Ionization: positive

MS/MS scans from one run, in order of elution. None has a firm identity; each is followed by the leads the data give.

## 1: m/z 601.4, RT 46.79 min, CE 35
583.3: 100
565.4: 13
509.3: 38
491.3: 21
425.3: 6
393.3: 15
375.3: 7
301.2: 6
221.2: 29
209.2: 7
Best ion formula, uncertain: C40H57O4+. The call may need more than this one scan.

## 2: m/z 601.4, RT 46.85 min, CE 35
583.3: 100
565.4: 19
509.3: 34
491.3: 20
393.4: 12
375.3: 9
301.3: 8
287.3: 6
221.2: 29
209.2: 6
Best ion formula, uncertain: C40H57O4+. The call may need more than this one scan.

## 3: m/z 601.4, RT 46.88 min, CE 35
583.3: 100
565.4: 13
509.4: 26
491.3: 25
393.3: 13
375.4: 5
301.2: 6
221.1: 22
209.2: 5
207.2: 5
Best ion formula, uncertain: C40H57O4+. The call may need more than this one scan.

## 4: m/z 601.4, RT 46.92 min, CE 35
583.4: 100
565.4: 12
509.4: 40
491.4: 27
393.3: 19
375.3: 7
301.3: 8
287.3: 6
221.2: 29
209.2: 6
Best ion formula, uncertain: C40H57O4+. The call may need more than this one scan.

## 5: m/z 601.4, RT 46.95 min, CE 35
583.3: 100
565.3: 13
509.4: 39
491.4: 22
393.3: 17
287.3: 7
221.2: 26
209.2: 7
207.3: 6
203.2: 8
Best ion formula, uncertain: C40H57O4+. The call may need more than this one scan.

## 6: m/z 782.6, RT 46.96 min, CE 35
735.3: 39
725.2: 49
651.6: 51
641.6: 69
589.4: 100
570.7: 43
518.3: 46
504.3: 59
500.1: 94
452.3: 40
Best ion formula, uncertain: C44H81NO8P+. The call may need more than this one scan.

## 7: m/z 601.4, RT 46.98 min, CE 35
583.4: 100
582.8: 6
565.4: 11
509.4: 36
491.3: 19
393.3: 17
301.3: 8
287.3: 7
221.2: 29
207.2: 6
Best ion formula, uncertain: C40H57O4+. The call may need more than this one scan.

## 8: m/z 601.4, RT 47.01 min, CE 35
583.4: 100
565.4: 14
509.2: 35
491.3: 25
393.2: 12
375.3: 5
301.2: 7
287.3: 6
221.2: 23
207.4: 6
Best ion formula, uncertain: C40H57O4+. The call may need more than this one scan.

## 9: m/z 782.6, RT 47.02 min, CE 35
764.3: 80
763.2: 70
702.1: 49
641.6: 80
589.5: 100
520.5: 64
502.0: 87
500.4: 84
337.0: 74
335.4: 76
Best ion formula, uncertain: C44H81NO8P+. The call may need more than this one scan.

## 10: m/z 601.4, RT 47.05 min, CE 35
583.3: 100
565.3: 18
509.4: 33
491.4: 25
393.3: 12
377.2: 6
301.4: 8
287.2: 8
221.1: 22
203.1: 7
Best ion formula, uncertain: C40H57O4+. The call may need more than this one scan.

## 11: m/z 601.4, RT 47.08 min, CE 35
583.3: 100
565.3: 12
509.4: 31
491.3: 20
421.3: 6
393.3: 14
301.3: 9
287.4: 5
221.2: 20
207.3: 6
Best ion formula, uncertain: C40H57O4+. The call may need more than this one scan.

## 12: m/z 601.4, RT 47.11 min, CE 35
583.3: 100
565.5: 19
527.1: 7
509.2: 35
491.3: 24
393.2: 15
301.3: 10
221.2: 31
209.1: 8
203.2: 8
Best ion formula, uncertain: C40H57O4+. The call may need more than this one scan.

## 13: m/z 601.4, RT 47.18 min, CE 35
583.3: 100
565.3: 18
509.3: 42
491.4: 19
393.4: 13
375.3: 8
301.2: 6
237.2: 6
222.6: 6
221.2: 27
Best ion formula, uncertain: C40H57O4+. The call may need more than this one scan.

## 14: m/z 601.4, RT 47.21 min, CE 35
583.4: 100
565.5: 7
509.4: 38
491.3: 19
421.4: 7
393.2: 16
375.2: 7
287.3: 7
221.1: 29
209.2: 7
Best ion formula, uncertain: C40H57O4+. The call may need more than this one scan.

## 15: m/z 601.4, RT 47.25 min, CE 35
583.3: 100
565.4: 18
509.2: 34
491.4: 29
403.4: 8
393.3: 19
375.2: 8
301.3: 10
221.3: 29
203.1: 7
Best ion formula, uncertain: C40H57O4+. The call may need more than this one scan.

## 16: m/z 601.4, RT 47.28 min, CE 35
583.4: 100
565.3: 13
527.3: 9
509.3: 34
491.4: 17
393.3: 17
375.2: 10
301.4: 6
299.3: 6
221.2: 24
Best ion formula, uncertain: C40H57O4+. The call may need more than this one scan.

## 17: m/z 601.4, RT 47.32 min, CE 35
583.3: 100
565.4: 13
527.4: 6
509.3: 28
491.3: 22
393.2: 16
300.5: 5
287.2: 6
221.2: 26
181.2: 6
Best ion formula, uncertain: C40H57O4+. The call may need more than this one scan.

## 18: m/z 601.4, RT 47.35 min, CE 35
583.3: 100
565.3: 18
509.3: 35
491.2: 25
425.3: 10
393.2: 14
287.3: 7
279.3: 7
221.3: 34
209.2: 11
Best ion formula, uncertain: C40H57O4+. The call may need more than this one scan.

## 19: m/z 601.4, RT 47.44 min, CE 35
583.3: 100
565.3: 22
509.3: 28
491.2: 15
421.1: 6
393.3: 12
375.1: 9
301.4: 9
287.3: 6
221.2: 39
Best ion formula, uncertain: C40H57O4+. The call may need more than this one scan.

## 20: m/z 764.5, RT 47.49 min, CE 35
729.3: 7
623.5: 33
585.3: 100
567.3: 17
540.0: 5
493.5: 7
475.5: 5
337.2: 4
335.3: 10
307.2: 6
Tentatively the lipid PE 38:6 (C43H74NO8P, [M+H]+). The call may need more than this one scan.

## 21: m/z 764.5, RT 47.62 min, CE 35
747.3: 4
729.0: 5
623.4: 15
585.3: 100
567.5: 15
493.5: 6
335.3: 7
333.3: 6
Best ion formula, uncertain: C43H75NO8P+. The call may need more than this one scan.

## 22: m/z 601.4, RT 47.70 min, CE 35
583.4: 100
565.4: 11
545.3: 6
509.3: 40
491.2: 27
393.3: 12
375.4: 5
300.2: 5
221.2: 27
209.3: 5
Best ion formula, uncertain: C40H57O4+. The call may need more than this one scan.

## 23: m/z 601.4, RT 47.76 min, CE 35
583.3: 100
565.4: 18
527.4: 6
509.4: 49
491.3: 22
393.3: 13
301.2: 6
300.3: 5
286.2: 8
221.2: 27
Best ion formula, uncertain: C40H57O4+. The call may need more than this one scan.

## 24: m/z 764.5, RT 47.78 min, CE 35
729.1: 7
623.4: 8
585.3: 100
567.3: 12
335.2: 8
Best ion formula, uncertain: C43H75NO8P+. The call may need more than this one scan.

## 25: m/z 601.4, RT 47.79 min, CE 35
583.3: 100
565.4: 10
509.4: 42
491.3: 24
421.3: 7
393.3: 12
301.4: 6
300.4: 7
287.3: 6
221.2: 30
Best ion formula, uncertain: C40H57O4+. The call may need more than this one scan.

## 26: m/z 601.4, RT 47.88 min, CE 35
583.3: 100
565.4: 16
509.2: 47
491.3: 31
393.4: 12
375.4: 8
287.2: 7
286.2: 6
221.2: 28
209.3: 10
Best ion formula, uncertain: C40H57O4+. The call may need more than this one scan.

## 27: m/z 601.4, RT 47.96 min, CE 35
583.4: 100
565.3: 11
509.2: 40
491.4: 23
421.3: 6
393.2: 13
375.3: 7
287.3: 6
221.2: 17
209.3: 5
Best ion formula, uncertain: C40H57O4+. The call may need more than this one scan.

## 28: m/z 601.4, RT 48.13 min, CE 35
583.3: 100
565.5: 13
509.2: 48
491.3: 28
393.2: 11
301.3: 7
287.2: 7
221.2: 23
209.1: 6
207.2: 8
Best ion formula, uncertain: C40H57O4+. The call may need more than this one scan.

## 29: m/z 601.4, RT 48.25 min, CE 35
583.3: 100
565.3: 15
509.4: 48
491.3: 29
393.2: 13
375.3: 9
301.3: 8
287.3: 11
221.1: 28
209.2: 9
Best ion formula, uncertain: C40H57O4+. The call may need more than this one scan.

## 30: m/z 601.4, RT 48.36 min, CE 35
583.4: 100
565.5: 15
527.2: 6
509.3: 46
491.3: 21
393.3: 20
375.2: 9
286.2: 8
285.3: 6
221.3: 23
Best ion formula, uncertain: C40H57O4+. The call may need more than this one scan.

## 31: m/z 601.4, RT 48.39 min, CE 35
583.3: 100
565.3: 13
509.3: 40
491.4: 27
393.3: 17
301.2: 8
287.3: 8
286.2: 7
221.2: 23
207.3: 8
Best ion formula, uncertain: C40H57O4+. The call may need more than this one scan.

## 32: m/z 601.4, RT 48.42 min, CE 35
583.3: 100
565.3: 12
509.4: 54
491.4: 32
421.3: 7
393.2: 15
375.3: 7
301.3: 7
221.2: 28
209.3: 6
Best ion formula, uncertain: C40H57O4+. The call may need more than this one scan.

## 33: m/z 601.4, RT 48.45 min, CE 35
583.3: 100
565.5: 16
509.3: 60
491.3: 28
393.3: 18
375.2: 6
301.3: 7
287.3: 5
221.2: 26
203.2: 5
Best ion formula, uncertain: C40H57O4+. The call may need more than this one scan.

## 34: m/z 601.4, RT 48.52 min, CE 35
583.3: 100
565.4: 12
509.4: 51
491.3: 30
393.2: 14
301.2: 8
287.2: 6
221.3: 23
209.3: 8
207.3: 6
Best ion formula, uncertain: C40H57O4+. The call may need more than this one scan.
